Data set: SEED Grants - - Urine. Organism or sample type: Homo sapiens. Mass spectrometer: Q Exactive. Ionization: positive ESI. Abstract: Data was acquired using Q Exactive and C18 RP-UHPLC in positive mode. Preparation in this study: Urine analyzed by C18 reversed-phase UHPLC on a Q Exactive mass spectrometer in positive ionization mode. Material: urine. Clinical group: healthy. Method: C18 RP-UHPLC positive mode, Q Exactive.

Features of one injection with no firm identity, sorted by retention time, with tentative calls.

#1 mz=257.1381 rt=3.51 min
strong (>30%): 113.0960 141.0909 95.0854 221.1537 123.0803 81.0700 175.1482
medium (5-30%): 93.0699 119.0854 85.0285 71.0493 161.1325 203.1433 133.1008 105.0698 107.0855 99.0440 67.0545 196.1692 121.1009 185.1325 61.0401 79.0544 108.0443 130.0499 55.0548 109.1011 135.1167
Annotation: The ion is C13H21O5+. This scan alone may not settle the call.

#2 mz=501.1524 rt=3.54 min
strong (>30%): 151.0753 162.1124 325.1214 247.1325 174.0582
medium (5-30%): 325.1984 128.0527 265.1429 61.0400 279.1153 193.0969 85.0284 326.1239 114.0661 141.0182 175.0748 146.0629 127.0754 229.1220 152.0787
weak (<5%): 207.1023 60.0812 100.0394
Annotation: Candidate ion formulas, none certain: C21H29N2O10S+ (91% of fragment height). Losses from the precursor: C6H8O6 to 325.1214. Fragments with one fitting formula: 127.0754 C7H11O2+, 114.0661 C4H8N3O+, 85.0284 C4H5O2+.

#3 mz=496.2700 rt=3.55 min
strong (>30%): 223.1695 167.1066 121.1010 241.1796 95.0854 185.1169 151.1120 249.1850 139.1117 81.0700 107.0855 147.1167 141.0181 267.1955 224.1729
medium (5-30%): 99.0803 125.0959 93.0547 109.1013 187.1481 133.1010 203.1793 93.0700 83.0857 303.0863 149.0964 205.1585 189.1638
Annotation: Candidate ion formulas, none certain: C29H38NO6+ (96% of fragment height). Fragments with one fitting formula: 151.1120 C10H15O+, 121.1010 C9H13+, 95.0854 C7H11+.

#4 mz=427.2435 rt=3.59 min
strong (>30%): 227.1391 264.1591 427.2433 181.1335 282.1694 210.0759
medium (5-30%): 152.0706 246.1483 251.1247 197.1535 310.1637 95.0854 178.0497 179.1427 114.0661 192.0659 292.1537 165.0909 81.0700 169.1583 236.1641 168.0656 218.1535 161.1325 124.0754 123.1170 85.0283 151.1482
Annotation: Candidate ion formulas, none certain: C21H35N2O7+ (96% of fragment height). Top candidate: [M+H]+ of C21H34N2O7. Fragments with one fitting formula: 95.0854 C7H11+, 81.0700 C6H9+.

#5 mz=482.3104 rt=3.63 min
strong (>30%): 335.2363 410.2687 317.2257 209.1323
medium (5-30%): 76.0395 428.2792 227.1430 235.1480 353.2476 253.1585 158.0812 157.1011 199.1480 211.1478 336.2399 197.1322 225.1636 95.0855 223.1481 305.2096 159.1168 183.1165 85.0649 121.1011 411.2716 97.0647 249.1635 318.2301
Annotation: Ion C26H44NO7+, likely [M+H]+ of C26H43NO7; structure open. Likely class: Steroids and steroid derivatives. This scan alone may not settle the call.

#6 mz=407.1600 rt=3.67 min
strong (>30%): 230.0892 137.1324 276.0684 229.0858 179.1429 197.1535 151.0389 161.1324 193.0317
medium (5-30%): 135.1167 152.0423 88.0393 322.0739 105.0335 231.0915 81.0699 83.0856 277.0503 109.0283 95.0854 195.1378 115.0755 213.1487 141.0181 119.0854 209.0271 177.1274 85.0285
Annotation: Candidate ion formulas, none certain: C23H23N2O5+ (95% of fragment height). Top candidate: [M+H]+ of C23H22N2O5. Fragments with one fitting formula: 161.1324 C12H17+, 137.1324 C10H17+, 135.1167 C10H15+.

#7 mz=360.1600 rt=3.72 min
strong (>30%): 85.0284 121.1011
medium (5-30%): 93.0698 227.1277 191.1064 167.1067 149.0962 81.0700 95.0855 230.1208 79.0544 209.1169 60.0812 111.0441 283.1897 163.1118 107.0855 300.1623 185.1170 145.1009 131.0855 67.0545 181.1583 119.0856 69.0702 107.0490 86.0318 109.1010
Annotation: Fragments with one fitting formula: 121.1011 C9H13+, 93.0698 C7H9+, 85.0284 C4H5O2+.

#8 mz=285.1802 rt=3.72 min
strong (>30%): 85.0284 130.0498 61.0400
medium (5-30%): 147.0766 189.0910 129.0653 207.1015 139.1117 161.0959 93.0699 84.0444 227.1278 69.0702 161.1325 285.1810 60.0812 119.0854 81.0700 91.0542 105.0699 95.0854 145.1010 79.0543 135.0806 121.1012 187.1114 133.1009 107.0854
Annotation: Ion C14H25N2O4+, likely [M+H]+ of C14H24N2O4; structure open. Likely class: Carboxylic acids and derivatives.

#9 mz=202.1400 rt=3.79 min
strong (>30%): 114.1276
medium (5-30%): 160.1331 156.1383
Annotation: No annotation.

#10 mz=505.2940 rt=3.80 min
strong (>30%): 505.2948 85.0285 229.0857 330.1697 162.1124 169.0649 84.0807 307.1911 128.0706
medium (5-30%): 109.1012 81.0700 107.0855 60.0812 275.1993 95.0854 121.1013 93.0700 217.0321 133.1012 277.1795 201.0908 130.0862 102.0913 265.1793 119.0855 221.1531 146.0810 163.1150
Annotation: Fragments with one fitting formula: 128.0706 C6H10NO2+, 85.0285 C4H5O2+, 84.0807 C5H10N+.

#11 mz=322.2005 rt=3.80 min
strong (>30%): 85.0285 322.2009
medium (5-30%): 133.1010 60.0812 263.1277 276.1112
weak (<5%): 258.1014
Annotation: Ion C18H28NO4+, likely [M+H]+ of C18H27NO4; structure open. Likely class: Fatty Acyls.

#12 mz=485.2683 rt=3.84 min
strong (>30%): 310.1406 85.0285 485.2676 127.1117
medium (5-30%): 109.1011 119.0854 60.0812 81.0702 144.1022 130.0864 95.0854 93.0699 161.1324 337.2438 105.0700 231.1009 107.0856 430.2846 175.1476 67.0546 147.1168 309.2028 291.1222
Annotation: Fragments with one fitting formula: 127.1117 C8H15O+, 109.1011 C8H13+, 85.0285 C4H5O2+.

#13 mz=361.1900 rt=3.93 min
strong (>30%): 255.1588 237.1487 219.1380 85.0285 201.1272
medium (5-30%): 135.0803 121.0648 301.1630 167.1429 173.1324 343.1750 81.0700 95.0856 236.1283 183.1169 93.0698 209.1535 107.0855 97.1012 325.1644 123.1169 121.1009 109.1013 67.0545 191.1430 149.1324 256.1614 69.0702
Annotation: Fragments with one fitting formula: 173.1324 C13H17+, 85.0285 C4H5O2+, 81.0700 C6H9+.

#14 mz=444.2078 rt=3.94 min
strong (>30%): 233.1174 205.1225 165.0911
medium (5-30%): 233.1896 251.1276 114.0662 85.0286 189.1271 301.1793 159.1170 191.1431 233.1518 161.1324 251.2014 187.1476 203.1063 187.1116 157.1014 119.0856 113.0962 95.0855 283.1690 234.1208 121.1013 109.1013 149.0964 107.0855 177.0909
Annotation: Fragments with one fitting formula: 161.1324 C12H17+, 159.1170 C12H15+, 85.0286 C4H5O2+.

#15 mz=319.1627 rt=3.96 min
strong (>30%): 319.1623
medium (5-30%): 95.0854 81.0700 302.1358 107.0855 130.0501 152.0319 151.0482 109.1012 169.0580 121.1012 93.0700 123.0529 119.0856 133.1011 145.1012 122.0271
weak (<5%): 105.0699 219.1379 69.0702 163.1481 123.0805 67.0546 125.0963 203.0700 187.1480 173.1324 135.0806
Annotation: Tentative composition C15H24N2NaO4+. This ion alone may not settle the call.

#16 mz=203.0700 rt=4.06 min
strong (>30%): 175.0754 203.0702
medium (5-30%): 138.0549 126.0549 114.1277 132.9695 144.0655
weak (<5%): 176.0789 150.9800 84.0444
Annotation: Tentative composition C12H11O3+.

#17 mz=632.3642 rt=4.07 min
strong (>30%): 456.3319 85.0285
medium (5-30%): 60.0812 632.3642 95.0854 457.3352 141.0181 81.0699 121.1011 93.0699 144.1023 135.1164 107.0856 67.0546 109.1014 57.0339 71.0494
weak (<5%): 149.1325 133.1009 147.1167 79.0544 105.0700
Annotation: Candidate ion formulas, none certain: C31H54NO12+ (95% of fragment height). Losses from the precursor: C6H8O6 to 456.3319. Fragments with one fitting formula: 95.0854 C7H11+, 85.0285 C4H5O2+, 60.0812 C3H10N+.

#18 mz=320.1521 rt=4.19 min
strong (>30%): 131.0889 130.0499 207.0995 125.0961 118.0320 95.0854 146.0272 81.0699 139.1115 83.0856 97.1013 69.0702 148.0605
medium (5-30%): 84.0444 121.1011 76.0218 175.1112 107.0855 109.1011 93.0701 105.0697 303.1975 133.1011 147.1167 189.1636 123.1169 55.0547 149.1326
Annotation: Tentative composition C14H26NO5S+.
Ranked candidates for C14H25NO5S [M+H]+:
  CCCCCC(CC(=O)NC(CCC(=O)O)C(=O)O)SC (in silico), p=7%
  CCCCCC1OC(O)CC1SCC(NC(C)=O)C(=O)O, p=3%
  something else, p=90%

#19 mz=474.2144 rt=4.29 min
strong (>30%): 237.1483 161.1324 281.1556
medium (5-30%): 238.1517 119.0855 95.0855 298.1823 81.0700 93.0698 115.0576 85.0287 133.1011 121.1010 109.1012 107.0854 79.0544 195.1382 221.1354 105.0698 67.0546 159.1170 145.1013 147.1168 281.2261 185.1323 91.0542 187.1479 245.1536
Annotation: Candidate ion formulas, none certain: C22H36NO8S+ (94% of fragment height). Losses from the precursor: C6H8O6 to 298.1823. Fragments with one fitting formula: 161.1324 C12H17+, 119.0855 C9H11+, 95.0855 C7H11+.
